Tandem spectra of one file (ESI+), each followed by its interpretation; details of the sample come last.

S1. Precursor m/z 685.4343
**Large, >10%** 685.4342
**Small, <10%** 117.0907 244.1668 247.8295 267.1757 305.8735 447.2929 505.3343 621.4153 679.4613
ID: Best ion formula, uncertain: C42H63NaO4P+. This ion alone may not settle the call. Elutes at 10.3 min.

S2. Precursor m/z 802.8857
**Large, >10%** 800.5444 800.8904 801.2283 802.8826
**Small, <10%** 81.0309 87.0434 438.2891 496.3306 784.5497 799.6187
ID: Small ions: 87.0434 C4H7O2+. Formula: undetermined. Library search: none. Elutes at 10.1 min.

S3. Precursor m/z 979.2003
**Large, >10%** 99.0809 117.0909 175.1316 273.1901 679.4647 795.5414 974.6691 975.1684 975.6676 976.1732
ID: Small ions: 99.0809 C6H11O+. Formula: undetermined. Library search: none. Elutes at 10.0 min.

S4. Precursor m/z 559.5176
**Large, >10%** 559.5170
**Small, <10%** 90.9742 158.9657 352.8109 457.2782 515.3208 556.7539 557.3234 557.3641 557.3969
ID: Best ion formula, uncertain: C34H68N2NaO2+. This ion alone may not settle the call. Elutes at 10.4 min.

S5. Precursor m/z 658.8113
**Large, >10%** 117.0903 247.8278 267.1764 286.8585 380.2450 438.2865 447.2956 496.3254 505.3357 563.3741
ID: Formula: undetermined. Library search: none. Elutes at 10.0 min.

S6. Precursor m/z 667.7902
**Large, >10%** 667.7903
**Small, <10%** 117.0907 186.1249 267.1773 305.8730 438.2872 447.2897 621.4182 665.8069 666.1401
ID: Likely inorganic or metal-containing ion. This scan alone may not settle the call. Elutes at 10.0 min.

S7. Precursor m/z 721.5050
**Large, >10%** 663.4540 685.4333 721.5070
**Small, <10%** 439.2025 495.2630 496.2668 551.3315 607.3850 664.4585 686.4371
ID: Best ion formula, uncertain: C44H70N2O4P+. This ion alone may not settle the call. Some main peaks are unassigned, so the spectrum may be mixed. Elutes at 10.3 min.

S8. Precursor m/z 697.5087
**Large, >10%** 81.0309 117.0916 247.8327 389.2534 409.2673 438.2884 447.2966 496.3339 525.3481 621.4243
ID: Small ions: 117.0916 C6H13O2+. Formula: undetermined. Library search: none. Elutes at 10.6 min.

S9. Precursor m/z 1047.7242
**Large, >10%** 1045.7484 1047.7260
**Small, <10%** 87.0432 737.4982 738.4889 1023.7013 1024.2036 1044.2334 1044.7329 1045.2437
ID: Small ions: 87.0432 C4H7O2+. Formula: undetermined. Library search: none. Elutes at 10.5 min.

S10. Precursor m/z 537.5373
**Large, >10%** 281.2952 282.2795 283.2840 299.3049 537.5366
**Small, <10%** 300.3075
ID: [M+H]+ of C34H68N2O2; a weak lead is N-[2-(hexadecanoylamino)ethyl]hexadecanamide, CCCCCCCCCCCCCCCC(=O)NCCNC(=O)CCCCCCCCCCCCCCC or something close to it. Class: Fatty Acyls. Elutes at 10.5 min.
Assigned peaks: m/z 281.2952 C18H37N2+ | m/z 282.2795 C18H36NO+ | m/z 299.3049 C18H39N2O+ | m/z 537.5366 C34H69N2O2+ (precursor)
Ranked candidates for C34H68N2O2 [M+H]+: N-[2-(hexadecanoylamino)ethyl]hexadecanamide, CCCCCCCCCCCCCCCC(=O)NCCNC(=O)CCCCCCCCCCCCCCC, p=0.68 | not listed, p=0.32

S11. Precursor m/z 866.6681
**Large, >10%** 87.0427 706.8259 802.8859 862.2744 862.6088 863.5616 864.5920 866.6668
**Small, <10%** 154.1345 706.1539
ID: Best ion formula, uncertain: C48H93NNaO10+. This ion alone may not settle the call. Some main peaks are unassigned, so the spectrum may be mixed. Elutes at 10.6 min.

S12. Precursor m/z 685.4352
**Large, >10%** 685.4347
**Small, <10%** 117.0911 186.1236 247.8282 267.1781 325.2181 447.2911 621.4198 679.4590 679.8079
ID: Best ion formula, uncertain: C42H63NaO4P+. This ion alone may not settle the call. Elutes at 10.3 min.

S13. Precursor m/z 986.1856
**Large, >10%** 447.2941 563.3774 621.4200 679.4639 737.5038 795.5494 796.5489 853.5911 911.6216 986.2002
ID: Formula: undetermined. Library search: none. Elutes at 10.0 min.

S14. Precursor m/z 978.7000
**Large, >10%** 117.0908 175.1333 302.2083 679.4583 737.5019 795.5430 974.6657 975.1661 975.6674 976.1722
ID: Formula: undetermined. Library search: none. Elutes at 10.0 min.

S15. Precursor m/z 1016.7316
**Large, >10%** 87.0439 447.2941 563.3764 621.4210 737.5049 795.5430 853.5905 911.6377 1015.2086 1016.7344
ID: Small ions: 87.0439 C4H7O2+. Formula: undetermined. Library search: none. Elutes at 10.2 min.

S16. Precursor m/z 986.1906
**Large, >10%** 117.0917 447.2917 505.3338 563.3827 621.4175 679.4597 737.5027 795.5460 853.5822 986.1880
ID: Small ions: 117.0917 C6H13O2+. Formula: undetermined. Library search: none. Elutes at 10.0 min.

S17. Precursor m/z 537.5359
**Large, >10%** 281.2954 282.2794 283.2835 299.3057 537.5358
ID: [M+H]+ of C34H68N2O2; a weak lead is N-[2-(hexadecanoylamino)ethyl]hexadecanamide, CCCCCCCCCCCCCCCC(=O)NCCNC(=O)CCCCCCCCCCCCCCC or something close to it. Class: Fatty Acyls. Elutes at 10.4 min.
Assigned peaks: m/z 281.2954 C18H37N2+ | m/z 282.2794 C18H36NO+ | m/z 299.3057 C18H39N2O+ | m/z 537.5358 C34H69N2O2+ (precursor)
Ranked candidates for C34H68N2O2 [M+H]+: N-[2-(hexadecanoylamino)ethyl]hexadecanamide, CCCCCCCCCCCCCCCC(=O)NCCNC(=O)CCCCCCCCCCCCCCC, p=0.68 | not listed, p=0.32

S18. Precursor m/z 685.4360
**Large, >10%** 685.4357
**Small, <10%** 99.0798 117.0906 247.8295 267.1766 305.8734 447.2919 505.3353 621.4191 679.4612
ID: Best ion formula, uncertain: C42H63NaO4P+. This ion alone may not settle the call. Elutes at 10.3 min.

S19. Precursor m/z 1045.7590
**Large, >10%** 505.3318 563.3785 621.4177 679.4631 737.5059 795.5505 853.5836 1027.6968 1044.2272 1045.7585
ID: Formula: undetermined. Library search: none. Elutes at 10.5 min.

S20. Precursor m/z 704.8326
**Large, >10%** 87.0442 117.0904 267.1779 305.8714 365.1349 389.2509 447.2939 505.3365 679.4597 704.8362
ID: Small ions: 87.0442 C4H7O2+. Formula: undetermined. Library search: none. Elutes at 10.5 min.

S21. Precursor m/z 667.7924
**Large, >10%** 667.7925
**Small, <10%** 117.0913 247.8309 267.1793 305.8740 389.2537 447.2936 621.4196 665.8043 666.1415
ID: Likely inorganic or metal-containing ion. This scan alone may not settle the call. Elutes at 10.0 min.

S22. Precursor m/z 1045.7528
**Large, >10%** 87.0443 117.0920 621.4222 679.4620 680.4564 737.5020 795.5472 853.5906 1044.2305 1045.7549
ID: Small ions: 87.0443 C4H7O2+. Formula: undetermined. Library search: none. Elutes at 10.5 min.

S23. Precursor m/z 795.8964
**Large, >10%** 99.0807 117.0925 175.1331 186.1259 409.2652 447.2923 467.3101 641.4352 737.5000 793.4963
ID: Small ions: 99.0807 C6H11O+. Formula: undetermined. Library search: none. Elutes at 10.3 min.

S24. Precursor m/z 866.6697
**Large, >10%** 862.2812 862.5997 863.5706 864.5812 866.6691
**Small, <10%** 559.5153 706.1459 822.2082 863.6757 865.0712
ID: Best ion formula, uncertain: C48H93NNaO10+. This ion alone may not settle the call. Elutes at 10.6 min.

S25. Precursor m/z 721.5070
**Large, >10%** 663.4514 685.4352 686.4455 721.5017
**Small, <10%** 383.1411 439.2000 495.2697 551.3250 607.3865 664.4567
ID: Best ion formula, uncertain: C44H70N2O4P+. This ion alone may not settle the call. Some main peaks are unassigned, so the spectrum may be mixed. Elutes at 10.2 min.

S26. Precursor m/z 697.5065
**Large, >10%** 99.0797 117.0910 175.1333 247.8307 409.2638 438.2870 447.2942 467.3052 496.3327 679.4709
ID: Small ions: 117.0910 C6H13O2+. Formula: undetermined. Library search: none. Elutes at 10.6 min.

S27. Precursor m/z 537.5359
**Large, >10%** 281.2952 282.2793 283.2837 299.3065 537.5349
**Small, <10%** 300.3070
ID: [M+H]+ of C34H68N2O2; a weak lead is N-[2-(hexadecanoylamino)ethyl]hexadecanamide, CCCCCCCCCCCCCCCC(=O)NCCNC(=O)CCCCCCCCCCCCCCC or something close to it. Class: Fatty Acyls. Elutes at 10.5 min.
Assigned peaks: m/z 281.2952 C18H37N2+ | m/z 282.2793 C18H36NO+ | m/z 299.3065 C18H39N2O+ | m/z 537.5349 C34H69N2O2+ (precursor)
Ranked candidates for C34H68N2O2 [M+H]+: N-[2-(hexadecanoylamino)ethyl]hexadecanamide, CCCCCCCCCCCCCCCC(=O)NCCNC(=O)CCCCCCCCCCCCCCC, p=0.68 | not listed, p=0.32

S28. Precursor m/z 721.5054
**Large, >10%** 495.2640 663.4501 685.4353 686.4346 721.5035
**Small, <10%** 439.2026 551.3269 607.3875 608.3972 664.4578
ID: Best ion formula, uncertain: C44H70N2O4P+. This ion alone may not settle the call. Some main peaks are unassigned, so the spectrum may be mixed. Elutes at 10.3 min.

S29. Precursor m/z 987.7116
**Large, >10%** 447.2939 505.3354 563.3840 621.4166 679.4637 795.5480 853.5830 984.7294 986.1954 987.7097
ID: Formula: undetermined. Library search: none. Elutes at 9.9 min.

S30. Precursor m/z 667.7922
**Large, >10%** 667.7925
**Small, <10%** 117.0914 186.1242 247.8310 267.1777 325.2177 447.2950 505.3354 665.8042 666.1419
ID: Likely inorganic or metal-containing ion. This scan alone may not settle the call. Elutes at 10.0 min.

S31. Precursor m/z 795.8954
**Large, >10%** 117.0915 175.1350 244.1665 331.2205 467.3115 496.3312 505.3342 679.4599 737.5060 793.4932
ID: Small ions: 117.0915 C6H13O2+. Formula: undetermined. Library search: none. Elutes at 10.4 min.

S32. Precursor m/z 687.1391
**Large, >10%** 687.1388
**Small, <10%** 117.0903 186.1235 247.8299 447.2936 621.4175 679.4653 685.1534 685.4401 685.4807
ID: Formula: undetermined. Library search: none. Elutes at 10.2 min.

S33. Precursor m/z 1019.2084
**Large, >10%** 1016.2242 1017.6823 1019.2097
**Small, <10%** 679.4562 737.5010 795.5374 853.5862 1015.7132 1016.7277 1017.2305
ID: Formula: undetermined. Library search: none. Elutes at 10.3 min.

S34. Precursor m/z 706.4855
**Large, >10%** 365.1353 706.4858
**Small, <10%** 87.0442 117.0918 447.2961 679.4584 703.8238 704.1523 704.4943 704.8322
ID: Small ions: 117.0918 C6H13O2+, 87.0442 C4H7O2+. Formula: undetermined. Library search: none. Elutes at 10.5 min.

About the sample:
Source: Homo sapiens
Acquired on: maXis
Study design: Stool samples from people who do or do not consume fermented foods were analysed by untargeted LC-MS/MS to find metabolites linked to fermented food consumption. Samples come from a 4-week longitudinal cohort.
Sample: material: feces
Title: Danone fermentation study
